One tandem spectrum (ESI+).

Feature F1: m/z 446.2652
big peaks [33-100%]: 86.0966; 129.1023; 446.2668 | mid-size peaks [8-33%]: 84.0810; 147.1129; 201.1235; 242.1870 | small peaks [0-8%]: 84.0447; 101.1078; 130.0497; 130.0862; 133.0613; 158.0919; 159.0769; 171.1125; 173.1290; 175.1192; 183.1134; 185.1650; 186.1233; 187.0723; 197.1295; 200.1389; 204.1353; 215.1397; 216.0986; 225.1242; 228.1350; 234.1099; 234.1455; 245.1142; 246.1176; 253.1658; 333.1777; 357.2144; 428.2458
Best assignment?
Small ions: 147.1129 C6H15N2O2+, 129.1023 C6H13N2O+, 86.0966 C5H12N+, 84.0810 C5H10N+, 84.0447 C4H6NO+. Commonly read as 86.0966 (leucine or isoleucine immonium), 84.0810 (lysine or pipecolate immonium), though other structures fit. Candidate ion formulas, none certain: C24H36N3O5+ (score 0.34, explains 89%). Eluted at 1.0 min.

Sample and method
Organism: Bacillus subtilis
Mass spectrometer: Q Exactive
Study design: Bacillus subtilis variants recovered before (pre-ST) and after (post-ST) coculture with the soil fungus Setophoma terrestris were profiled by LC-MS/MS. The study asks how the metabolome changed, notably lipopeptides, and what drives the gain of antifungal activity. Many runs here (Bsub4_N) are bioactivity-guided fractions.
Study: Bacillus-Fungus interaction IV
Tags: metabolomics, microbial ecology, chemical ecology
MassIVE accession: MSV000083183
